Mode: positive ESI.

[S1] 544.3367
98.104/10.9% 142.946/10.9% 146.980/15.8% 151.011/11.7% 172.032/10.1% 195.105/9.8% 290.111/12.5%[C10H22NNaO5P+] 319.017/11.4% 339.294/11.7% 437.190/9.5% 441.243/9.8% 485.263/100.0%[C23H43NaO7P+ (loss of C3H9N)] 485.313/11.9% 486.268/14.8%
What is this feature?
Ion formula probably C26H52NNaO7P+. (p = 0.69). tR 6.9 min.

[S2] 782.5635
83.087/4.0% 146.981/15.8% 184.074/100.0% 249.250/4.3% 427.234/4.4% 577.533/4.4% 599.500/10.3%[C39H67O4+] 600.509/4.1%[C35H71NO4P+] 662.683/4.1% 683.588/4.1% 723.495/6.4%[C41H72O8P+ (loss of C3H9N)] 724.489/4.6%[C40H71NO8P+ (loss of C4H10)] 779.480/9.4% 782.564/10.9%[C44H81NO8P+ precursor]
Which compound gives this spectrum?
Likely the lipid PC 36:4 (C44H80NO8P, [M+H]+). (p = 0.81). tR 10.2 min.

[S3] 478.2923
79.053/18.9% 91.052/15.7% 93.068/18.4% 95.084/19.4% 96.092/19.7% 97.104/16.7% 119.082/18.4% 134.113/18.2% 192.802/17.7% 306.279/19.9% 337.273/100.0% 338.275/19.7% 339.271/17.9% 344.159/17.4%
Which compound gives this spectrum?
Likely the lipid LPE 18:2 (C23H44NO7P, [M+H]+). tR 6.4 min.

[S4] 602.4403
161.058/10.2% 162.060/13.9% 179.072/17.9%[C13H9N+•] 180.071/11.3% 189.054/10.1%[C11H9O3+] 207.061/27.4% 225.075/100.0%[C11H13O5+] 226.078/21.8% 299.147/12.1%[C15H23O6+] 433.257/11.2%[C25H37O6+] 493.277/11.6% 545.388/10.8% 600.425/10.2% 602.440/71.7%[C36H60NO6+ precursor]
Annotation?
Ion formula probably C36H60NO6+. (p = 0.66). tR 10.4 min.

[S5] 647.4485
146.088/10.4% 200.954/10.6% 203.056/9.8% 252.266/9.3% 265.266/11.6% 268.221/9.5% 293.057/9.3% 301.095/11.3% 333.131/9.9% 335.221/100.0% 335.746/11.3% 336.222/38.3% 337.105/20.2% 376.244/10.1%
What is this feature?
Ion formula probably C36H64NaO8+. tR 8.7 min.

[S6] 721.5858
118.097/10.8% 124.996/8.6% 129.091/8.3%[C7H13O2+] 169.163/10.5% 184.073/100.0% 185.077/16.7% 264.264/10.4% 376.033/9.8% 516.798/8.3% 576.518/10.2% 577.524/18.3% 605.550/26.8% 606.551/14.0% 649.973/11.6%
What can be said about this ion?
Likely the lipid PC O-31:1 (C39H78NO7P, [M+NH4]+). (p = 0.74). tR 8.8 min.

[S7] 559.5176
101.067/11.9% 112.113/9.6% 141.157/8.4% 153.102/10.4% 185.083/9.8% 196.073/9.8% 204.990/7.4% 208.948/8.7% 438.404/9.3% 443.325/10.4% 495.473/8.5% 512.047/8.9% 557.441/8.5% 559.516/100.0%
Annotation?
The ion is C34H68N2NaO2+. Another ion of the same compound would help confirm this. tR 10.5 min.

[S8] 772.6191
101.073/15.3% 159.092/10.6% 164.009/10.6% 184.072/100.0% 187.084/13.6% 195.002/19.8% 284.293/10.2%[C18H38NO+] 576.598/13.6% 577.223/9.8% 633.575/13.2% 768.519/11.0% 769.579/13.2% 770.428/10.0% 770.590/12.6%
Which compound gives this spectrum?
Likely the lipid PC O-36:2 (C44H86NO7P, [M+H]+). (p = 0.74). tR 8.3 min.

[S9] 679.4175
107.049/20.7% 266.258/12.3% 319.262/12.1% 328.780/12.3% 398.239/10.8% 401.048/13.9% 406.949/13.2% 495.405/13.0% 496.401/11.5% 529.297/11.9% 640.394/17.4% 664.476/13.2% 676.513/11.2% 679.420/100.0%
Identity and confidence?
Ion formula probably C39H60NaO8+. Another ion of the same compound would help confirm this. tR 8.5 min.

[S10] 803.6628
146.861/11.2% 147.075/12.4% 176.066/10.8% 183.954/12.4% 184.073/100.0% 185.076/14.8% 186.082/12.4% 217.944/11.6% 257.138/10.6% 302.331/12.9% 431.844/12.7% 477.336/12.2%[C25H50O6P+] 599.518/11.8%[C36H72O4P+] 661.612/10.6%
What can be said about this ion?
Tentatively the lipid SM 40:0;O4 (C45H93N2O8P, [M+H-H2O]+). (p = 0.57). tR 7.3 min.

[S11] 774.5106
124.090/7.1% 125.000/10.6%[C2H6O4P+] 146.976/6.2% 184.072/100.0% 185.074/14.6% 185.110/6.5% 190.013/6.3% 315.063/6.0% 317.159/6.2% 335.161/7.1%[C15H28O6P+] 633.574/11.0% 772.499/9.3% 772.622/9.7% 774.517/23.8%
Annotation?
Ion formula probably C44H73NO8P+. (p = 0.74). tR 10.2 min.

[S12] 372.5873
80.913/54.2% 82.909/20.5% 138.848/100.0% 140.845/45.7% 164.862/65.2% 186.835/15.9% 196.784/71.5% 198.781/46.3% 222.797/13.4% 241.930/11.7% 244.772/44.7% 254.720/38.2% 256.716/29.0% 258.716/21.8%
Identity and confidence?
Reads as inorganic or metal-containing ion. (p = 0.65). tR 0.3 min.

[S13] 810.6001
146.980/15.8% 184.073/100.0% 185.075/6.0% 208.003/10.2% 215.148/5.6% 605.572/7.3% 625.520/12.2%[C41H69O4+] 626.503/6.9% 627.546/9.7% 749.506/5.6% 751.513/8.6% 752.529/6.1% 808.105/5.1% 808.588/8.3%
What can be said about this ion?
Likely the lipid PC 38:4 (C46H84NO8P, [M+H]+). (p = 0.74). tR 10.0 min.

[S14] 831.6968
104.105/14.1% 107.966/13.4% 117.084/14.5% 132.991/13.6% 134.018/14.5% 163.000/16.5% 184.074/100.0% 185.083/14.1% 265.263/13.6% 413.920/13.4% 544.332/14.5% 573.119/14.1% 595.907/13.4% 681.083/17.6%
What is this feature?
Tentatively the lipid SM 42:1;O3 (C47H95N2O7P, [M+H]+). tR 6.8 min.

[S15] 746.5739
95.085/12.1%[C7H11+] 104.107/11.4%[C5H14NO+] 123.847/11.7% 151.009/15.2% 184.073/100.0% 186.107/13.4% 231.174/14.3%[C16H23O+] 321.151/16.7% 339.008/13.0% 496.951/13.9% 579.116/11.7% 604.558/14.6% 605.555/37.0% 606.546/22.9%[C38H72NO4+]
Identity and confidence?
Ion formula probably C41H81NO8P+. (p = 0.57). tR 7.6 min.

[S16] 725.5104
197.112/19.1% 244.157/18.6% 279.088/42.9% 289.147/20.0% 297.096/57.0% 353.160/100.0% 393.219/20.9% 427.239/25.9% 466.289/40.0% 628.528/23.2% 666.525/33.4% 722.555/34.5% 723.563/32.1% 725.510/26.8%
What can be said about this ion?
Ion formula probably C41H74O8P+. Another ion of the same compound would help confirm this. tR 10.9 min.

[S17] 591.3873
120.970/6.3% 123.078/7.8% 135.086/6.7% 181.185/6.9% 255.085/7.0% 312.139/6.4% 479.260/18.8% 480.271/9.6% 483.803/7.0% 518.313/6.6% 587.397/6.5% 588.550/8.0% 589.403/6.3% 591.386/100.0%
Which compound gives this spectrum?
Ion formula probably C32H56NaO8+. tR 9.6 min.

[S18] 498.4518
107.098/6.7% 153.090/8.2%[C9H13O2+] 189.110/6.0% 254.250/11.6% 254.285/31.8%[C17H36N+] 255.291/9.0% 271.199/9.6% 272.258/8.8%[C16H34NO2+] 272.296/100.0%[C17H38NO+] 273.297/26.2% 424.379/27.4%[C26H50NO3+ (loss of C4H10O)] 481.439/9.3% 482.453/7.3% 498.452/15.0%[C30H60NO4+ precursor]
What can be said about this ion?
Ion formula probably C30H60NO4+. (p = 0.54). tR 10.2 min.

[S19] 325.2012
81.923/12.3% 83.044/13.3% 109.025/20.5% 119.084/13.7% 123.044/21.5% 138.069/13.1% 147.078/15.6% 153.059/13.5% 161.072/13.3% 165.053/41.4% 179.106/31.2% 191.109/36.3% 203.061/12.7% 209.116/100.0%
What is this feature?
Ion formula probably C18H29O5+. Some main peaks are unassigned, so the spectrum may be mixed. tR 6.6 min.

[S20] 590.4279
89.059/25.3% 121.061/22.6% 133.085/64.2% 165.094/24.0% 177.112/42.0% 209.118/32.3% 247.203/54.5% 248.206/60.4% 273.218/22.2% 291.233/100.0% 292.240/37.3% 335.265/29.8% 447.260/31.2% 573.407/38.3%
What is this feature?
The ion is C31H60NO9+. tR 7.4 min.

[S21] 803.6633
79.996/10.0% 98.988/10.4% 184.072/100.0% 237.991/9.7% 279.115/9.0%[C15H20O3P+] 289.180/11.9%[C18H25O3+] 364.854/8.4% 380.146/8.4% 381.321/10.2% 625.510/12.0% 661.686/9.4% 662.612/15.1% 730.752/8.8% 803.667/10.8%[C45H92N2O7P+ precursor]
What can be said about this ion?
Ion C45H92N2O7P+, likely [M+H-H2O]+ of C45H93N2O8P; structure open. (p = 0.74). tR 8.0 min.

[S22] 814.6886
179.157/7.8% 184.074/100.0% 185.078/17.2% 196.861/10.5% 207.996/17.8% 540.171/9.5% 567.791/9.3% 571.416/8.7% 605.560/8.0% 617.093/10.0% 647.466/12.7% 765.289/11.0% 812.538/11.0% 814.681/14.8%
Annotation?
Tentatively the lipid SM 42:2;O2 (C47H93N2O6P, [M+H]+). What was isolated is the M+1 isotope of that ion. (p = 0.56). tR 7.0 min.

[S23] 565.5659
216.924/7.5% 281.300/17.9% 282.278/100.0%[C18H36NO+] 283.286/22.4% 299.303/29.2% 309.077/8.2% 309.322/17.8% 310.310/86.6%[C20H40NO+] 311.313/32.1% 313.179/8.4% 327.336/12.8%[C20H43N2O+] 352.212/7.5% 523.365/7.6% 547.574/8.8%
What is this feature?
Tentatively N-[2-(hexadecanoylamino)ethyl]octadecanamide, CCCCCCCCCCCCCCCCCC(=O)NCCNC(=O)CCCCCCCCCCCCCCC or a related isomer (C36H72N2O2, [M+H]+). This scan alone may not settle the call. (p = 0.69). tR 10.5 min.
Chance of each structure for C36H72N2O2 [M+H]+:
N-[2-(hexadecanoylamino)ethyl]octadecanamide, CCCCCCCCCCCCCCCCCC(=O)NCCNC(=O)CCCCCCCCCCCCCCC: 0.69
not listed: 0.31

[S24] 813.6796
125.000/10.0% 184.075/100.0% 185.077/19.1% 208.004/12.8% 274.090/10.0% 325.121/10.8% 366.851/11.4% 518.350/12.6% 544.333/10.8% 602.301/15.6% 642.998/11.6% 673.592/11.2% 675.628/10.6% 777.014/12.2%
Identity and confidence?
Ion formula probably C47H94N2O6P+. This scan alone may not settle the call. tR 6.8 min.

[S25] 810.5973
146.981/9.0% 184.073/100.0% 184.115/8.7% 212.975/9.0% 232.989/9.1% 301.056/9.2% 318.322/8.7% 337.290/8.2%[C25H37+] 378.899/8.7% 419.190/10.1% 431.113/8.4% 605.548/16.3%[C39H73O4+] 626.522/8.4% 709.008/8.4%
What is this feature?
Likely the lipid PC 38:4 (C46H84NO8P, [M+H]+). (p = 0.74). tR 7.6 min.

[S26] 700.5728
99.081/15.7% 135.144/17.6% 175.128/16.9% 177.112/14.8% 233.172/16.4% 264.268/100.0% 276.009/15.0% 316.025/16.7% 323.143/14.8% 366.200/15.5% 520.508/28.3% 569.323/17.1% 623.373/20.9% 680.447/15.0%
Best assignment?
Ion formula probably C40H78NO8+. Some main peaks are unassigned, so the spectrum may be mixed. tR 11.0 min.

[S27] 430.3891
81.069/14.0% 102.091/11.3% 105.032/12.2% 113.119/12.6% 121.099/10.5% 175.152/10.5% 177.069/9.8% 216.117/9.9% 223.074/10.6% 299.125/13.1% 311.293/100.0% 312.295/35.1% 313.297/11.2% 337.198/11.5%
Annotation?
Ion formula probably C25H52NO4+. tR 7.9 min.

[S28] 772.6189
117.092/6.3%[C6H13O2+] 131.041/5.4% 146.979/5.9% 164.005/7.2% 184.073/100.0% 185.075/16.4% 186.080/6.3% 578.526/5.5%[C33H73NO4P+] 631.555/5.1% 633.573/6.8% 633.647/5.2% 634.611/5.0%[C41H80NO3+] 770.612/6.6% 772.617/5.5%
What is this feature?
Likely the lipid PC O-36:2 (C44H86NO7P, [M+H]+). (p = 0.74). tR 10.0 min.

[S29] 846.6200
125.000/12.5%[C2H6O4P+] 165.121/12.1% 168.041/11.7%[C8H8O4+•] 184.072/100.0% 208.890/12.8% 255.252/14.8% 265.257/23.1% 277.222/12.1% 435.131/12.6% 435.305/12.1%[C33H39+] 576.514/11.9%[C33H71NO4P+] 661.621/38.3%[C40H86O4P+] 662.725/15.4% 782.552/17.2%
Identity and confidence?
Ion C46H89NO10P+, likely [M+H]+ of C46H88NO10P; structure open. (p = 0.74). tR 8.4 min.

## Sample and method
Source: Homo sapiens
Acquired on: maXis
Sample metadata: material: sputum; clinical group: non-cystic fibrosis; method: maXis; time: day -230
Study: Rapid Response non-CF1
